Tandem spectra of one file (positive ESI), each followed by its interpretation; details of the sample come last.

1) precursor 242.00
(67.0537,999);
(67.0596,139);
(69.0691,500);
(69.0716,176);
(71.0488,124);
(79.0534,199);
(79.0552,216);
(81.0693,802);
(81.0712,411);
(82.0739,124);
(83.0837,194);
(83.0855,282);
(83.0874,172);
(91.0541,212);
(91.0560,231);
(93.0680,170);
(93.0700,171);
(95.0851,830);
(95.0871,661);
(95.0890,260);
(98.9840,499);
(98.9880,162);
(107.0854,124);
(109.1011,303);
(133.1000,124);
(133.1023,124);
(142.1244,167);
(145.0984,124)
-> No confident match or formula. RT 794 s.

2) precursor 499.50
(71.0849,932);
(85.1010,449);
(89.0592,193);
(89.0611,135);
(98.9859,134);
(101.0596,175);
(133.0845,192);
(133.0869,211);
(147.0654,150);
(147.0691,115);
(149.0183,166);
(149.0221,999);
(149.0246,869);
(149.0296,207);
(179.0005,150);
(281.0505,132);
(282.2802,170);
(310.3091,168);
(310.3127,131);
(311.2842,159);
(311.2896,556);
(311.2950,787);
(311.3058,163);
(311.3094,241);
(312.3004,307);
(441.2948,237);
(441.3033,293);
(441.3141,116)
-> Low-mass fragments fit 147.0654 C6H11O4+, 101.0596 C5H9O2+, 85.1010 C6H13+. RT 792 s.

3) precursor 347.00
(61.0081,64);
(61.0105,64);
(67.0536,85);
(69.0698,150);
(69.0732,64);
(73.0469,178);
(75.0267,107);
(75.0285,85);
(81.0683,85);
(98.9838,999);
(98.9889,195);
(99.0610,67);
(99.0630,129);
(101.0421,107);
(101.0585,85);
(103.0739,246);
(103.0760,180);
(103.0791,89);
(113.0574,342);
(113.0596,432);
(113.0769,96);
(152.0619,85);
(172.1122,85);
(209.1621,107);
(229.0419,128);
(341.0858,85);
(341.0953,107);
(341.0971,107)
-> Low-mass fragments fit 113.0596 C6H9O2+, 69.0698 C5H9+. RT 792 s.

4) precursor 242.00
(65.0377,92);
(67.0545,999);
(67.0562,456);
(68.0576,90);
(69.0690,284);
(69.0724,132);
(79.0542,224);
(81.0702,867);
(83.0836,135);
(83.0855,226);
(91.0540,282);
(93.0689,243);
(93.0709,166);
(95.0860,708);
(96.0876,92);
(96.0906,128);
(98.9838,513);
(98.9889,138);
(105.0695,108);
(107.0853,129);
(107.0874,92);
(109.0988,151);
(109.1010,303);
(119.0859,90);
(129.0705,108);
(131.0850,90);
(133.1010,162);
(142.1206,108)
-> Not annotated. RT 792 s.

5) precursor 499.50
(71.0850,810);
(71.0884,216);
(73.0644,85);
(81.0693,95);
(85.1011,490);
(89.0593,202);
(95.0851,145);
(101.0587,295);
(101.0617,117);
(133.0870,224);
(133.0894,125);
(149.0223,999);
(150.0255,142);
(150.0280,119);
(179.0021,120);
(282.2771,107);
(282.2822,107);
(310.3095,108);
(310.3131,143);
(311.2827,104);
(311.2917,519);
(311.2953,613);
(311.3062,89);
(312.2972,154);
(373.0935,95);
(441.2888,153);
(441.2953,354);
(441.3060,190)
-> Low-mass fragments fit 85.1011 C6H13+, 73.0644 C4H9O+. RT 793 s.

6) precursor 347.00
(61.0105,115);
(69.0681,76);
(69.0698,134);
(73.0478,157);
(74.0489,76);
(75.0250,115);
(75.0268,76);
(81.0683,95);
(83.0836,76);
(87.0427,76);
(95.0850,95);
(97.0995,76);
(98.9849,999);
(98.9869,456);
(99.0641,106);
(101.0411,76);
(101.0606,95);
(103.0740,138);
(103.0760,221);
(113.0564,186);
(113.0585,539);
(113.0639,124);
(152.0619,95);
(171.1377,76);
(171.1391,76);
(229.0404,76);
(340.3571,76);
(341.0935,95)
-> Low-mass fragments fit 69.0698 C5H9+. RT 792 s.

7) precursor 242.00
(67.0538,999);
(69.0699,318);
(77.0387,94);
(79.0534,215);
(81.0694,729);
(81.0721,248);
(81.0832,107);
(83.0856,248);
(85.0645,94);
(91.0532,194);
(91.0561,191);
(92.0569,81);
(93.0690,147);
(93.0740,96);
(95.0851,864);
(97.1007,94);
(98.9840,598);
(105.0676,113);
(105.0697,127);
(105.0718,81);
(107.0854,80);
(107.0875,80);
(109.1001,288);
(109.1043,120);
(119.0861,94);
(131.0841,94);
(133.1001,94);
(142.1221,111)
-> Not annotated. RT 793 s.

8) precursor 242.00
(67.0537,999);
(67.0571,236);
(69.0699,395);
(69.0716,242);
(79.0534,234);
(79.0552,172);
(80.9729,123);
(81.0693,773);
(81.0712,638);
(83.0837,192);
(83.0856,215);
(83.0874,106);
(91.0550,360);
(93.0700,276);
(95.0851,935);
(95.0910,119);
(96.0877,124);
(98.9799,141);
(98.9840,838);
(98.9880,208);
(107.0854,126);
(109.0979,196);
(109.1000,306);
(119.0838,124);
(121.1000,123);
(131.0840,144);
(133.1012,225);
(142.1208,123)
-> No confident match or formula. RT 793 s.

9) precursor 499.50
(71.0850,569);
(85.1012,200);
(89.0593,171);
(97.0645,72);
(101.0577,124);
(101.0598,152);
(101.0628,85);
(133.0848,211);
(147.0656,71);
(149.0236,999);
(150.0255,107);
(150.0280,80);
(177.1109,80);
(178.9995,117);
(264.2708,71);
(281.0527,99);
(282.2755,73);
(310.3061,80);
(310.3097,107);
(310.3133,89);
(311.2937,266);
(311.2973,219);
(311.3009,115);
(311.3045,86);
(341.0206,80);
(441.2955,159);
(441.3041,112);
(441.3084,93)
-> Low-mass fragments fit 147.0656 C6H11O4+, 101.0598 C5H9O2+, 97.0645 C6H9O+, 89.0593 C4H9O2+, 85.1012 C6H13+. Often a marker: 89.0593 (polyethylene glycol unit); isomers are possible. RT 793 s.

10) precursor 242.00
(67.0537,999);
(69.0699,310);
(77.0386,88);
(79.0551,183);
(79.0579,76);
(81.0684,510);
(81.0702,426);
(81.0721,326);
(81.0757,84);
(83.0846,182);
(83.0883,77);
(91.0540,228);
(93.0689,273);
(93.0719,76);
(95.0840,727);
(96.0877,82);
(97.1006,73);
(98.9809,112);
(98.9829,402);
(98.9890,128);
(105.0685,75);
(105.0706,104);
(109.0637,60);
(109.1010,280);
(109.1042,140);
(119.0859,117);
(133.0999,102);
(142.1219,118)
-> Not annotated. RT 792 s.

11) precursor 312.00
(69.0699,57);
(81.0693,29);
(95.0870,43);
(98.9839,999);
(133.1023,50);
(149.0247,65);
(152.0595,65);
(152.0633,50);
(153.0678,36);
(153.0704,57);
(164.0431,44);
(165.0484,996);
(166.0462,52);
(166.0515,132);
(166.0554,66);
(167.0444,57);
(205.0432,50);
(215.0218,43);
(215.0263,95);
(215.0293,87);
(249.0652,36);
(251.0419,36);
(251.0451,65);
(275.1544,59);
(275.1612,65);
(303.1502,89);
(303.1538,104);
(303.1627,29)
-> Low-mass fragments fit 69.0699 C5H9+. RT 793 s.

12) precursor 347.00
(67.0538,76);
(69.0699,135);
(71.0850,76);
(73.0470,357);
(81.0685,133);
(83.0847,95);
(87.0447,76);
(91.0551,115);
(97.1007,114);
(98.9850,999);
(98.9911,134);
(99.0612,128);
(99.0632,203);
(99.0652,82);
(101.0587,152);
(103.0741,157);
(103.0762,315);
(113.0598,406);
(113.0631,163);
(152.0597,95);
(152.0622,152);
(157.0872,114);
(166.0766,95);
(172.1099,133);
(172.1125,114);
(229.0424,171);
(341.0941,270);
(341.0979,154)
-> Low-mass fragments fit 113.0598 C6H9O2+, 69.0699 C5H9+. RT 793 s.

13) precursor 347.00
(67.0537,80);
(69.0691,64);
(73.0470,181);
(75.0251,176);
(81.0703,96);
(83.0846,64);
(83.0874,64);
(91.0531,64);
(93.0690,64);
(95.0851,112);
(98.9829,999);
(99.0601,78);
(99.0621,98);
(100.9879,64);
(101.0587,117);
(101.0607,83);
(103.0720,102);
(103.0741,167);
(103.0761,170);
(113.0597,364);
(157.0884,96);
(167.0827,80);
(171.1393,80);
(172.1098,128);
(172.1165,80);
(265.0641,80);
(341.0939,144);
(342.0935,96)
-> Low-mass fragments fit 113.0597 C6H9O2+, 81.0703 C6H9+. RT 793 s.

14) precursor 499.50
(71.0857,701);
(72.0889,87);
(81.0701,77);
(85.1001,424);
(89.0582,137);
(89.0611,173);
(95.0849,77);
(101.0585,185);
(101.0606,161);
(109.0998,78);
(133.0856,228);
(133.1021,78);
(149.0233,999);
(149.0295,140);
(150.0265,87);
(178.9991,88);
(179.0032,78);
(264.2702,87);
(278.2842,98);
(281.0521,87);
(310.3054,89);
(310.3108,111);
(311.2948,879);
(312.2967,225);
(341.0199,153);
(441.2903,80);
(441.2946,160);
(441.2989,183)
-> Low-mass fragments fit 133.0856 C6H13O3+, 81.0701 C6H9+, 71.0857 C5H11+. Often a marker: 133.0856 (polyethylene glycol unit); isomers are possible. RT 792 s.

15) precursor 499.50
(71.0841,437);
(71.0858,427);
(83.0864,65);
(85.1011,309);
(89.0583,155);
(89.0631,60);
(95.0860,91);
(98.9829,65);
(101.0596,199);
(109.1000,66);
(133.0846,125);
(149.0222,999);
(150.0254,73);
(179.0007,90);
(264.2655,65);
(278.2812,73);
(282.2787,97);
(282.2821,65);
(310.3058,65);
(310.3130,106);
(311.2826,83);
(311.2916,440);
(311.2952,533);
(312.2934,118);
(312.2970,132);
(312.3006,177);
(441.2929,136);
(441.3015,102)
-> Low-mass fragments fit 101.0596 C5H9O2+, 95.0860 C7H11+, 85.1011 C6H13+, 71.0858 C5H11+. RT 793 s.

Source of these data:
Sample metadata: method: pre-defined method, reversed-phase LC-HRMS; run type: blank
Keywords: Network
